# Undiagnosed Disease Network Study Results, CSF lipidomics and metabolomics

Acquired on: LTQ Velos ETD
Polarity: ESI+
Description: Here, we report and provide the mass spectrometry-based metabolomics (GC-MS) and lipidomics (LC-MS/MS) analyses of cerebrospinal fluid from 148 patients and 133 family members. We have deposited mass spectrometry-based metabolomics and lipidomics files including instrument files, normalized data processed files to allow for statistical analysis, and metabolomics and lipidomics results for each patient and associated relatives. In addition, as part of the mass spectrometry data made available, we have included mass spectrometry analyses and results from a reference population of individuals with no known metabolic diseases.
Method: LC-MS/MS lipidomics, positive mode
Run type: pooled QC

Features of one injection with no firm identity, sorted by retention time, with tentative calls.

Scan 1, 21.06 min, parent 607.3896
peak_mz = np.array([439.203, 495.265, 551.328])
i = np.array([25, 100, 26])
label = ["C26H32O4P+", "C30H40O4P+", "C34H48O4P+ loss of C4H8"]
Result: Likely formula C38H55O4P ([M+H]+, ion C38H56O4P+). Class: Organic phosphoric acids and derivatives. (p = 0.88).
Candidates for C38H55O4P [M+H]+, with the chance of each: CC(C)(C)c1ccc(OP(=O)(Oc2ccc(C(C)(C)C)cc2C(C)(C)C)Oc2ccc(C(C)(C)C)cc2C(C)(C)C)cc1 (in silico) 0.16; (2-tert-butylphenyl) bis(2,4-ditert-butylphenyl) phosphate, CC(C)(C)c1ccc(OP(=O)(Oc2ccccc2C(C)(C)C)Oc2ccc(C(C)(C)C)cc2C(C)(C)C)c(C(C)(C)C)c1 0.04; not listed 0.80

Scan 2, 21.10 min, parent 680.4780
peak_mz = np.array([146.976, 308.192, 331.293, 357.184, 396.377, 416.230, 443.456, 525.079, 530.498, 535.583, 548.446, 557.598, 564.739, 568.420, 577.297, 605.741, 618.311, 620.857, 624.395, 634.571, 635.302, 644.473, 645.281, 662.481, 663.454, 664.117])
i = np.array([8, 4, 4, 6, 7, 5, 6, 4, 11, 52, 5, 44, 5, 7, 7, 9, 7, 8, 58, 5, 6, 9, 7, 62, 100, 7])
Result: Tentative composition C42H67NO4P+. Another ion of the same compound would help confirm this.

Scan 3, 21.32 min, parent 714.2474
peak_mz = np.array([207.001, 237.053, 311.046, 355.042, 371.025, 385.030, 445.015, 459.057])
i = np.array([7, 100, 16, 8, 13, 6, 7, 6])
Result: No annotation.

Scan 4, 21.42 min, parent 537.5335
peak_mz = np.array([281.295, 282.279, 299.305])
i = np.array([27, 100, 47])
label = ["C18H37N2+", "C18H36NO+", "C18H39N2O+"]
Result: [M+H]+ of C34H68N2O2; a weak lead is N-[2-(hexadecanoylamino)ethyl]hexadecanamide, CCCCCCCCCCCCCCCC(=O)NCCNC(=O)CCCCCCCCCCCCCCC or something close to it. Class: Fatty Acyls. (p = 0.57).
Candidates for C34H68N2O2 [M+H]+, with the chance of each: N-[2-(hexadecanoylamino)ethyl]hexadecanamide, CCCCCCCCCCCCCCCC(=O)NCCNC(=O)CCCCCCCCCCCCCCC 0.57; CCCCCCCCCCCCCCCCCC(=O)NCCNC(=O)CCCCCCCCCCCCC (in silico) 0.04; not listed 0.39

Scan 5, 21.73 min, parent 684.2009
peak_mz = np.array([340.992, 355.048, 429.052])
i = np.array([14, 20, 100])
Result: Likely siloxane background ion. This scan alone may not settle the call. (p = 0.93)

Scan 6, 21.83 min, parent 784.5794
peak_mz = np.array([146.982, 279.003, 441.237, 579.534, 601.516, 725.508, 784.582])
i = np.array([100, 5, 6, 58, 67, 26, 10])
label = ["C2H5NaO4P+", "", "C21H39NaO6P+", "C37H71O4+", "C37H70NaO4+", "C39H75NaO8P+ loss of C3H9N", "C42H84NNaO8P+ (precursor)"]
Result: Tentative composition C42H84NNaO8P+. Class: Glycerophospholipids. (p = 0.63)

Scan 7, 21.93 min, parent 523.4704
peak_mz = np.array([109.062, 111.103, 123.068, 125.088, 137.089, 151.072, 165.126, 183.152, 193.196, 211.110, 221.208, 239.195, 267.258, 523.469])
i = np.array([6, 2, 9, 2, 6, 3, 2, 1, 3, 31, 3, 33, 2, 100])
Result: The ion is C33H63O4+. This scan alone may not settle the call.

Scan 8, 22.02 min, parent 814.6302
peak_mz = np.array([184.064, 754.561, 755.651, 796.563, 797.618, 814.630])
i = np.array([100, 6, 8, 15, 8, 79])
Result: The ion is C46H89NO8P+. Class: Glycerophospholipids. This scan alone may not settle the call. (p = 0.93)

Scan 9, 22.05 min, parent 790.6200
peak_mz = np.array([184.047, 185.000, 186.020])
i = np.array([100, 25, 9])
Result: Tentative composition C47H84NO8+. This scan alone may not settle the call.

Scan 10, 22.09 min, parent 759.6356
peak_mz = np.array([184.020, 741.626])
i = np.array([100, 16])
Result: Tentative composition C43H88N2O6P+. This scan alone may not settle the call.

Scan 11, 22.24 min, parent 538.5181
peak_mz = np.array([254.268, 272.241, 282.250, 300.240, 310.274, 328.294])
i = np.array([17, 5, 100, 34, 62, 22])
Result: The ion is C34H68NO3+. This scan alone may not settle the call. Much of the strong signal is not assigned to this ion.

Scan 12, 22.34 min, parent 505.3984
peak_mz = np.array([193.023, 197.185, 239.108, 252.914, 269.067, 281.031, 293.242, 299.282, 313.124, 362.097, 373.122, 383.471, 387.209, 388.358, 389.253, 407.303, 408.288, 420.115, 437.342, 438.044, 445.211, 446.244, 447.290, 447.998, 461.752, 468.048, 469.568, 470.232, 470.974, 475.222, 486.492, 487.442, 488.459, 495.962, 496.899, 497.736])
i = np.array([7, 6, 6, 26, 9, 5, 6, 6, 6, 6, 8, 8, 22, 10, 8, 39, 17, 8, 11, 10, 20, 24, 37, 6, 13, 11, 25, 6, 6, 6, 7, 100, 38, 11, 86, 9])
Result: Tentative composition C30H53N2O4+. This scan alone may not settle the call. Much of the strong signal is not assigned to this ion.

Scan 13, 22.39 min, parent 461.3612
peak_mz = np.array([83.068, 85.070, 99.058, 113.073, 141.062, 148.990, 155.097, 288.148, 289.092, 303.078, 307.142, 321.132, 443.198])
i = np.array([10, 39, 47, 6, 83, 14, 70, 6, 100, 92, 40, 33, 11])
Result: Tentative composition C29H49O4+. This scan alone may not settle the call. Much of the strong signal is not assigned to this ion.

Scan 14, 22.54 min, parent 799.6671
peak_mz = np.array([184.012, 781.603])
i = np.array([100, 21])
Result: The ion is C46H92N2O6P+. This scan alone may not settle the call.

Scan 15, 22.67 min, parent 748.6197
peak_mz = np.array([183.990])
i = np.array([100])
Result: Tentative composition C42H87NO7P+. This scan alone may not settle the call.

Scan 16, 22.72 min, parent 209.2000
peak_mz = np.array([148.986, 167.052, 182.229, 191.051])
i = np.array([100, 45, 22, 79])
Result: Tentative composition C13H25N2+. This scan alone may not settle the call. Much of the strong signal is not assigned to this ion.
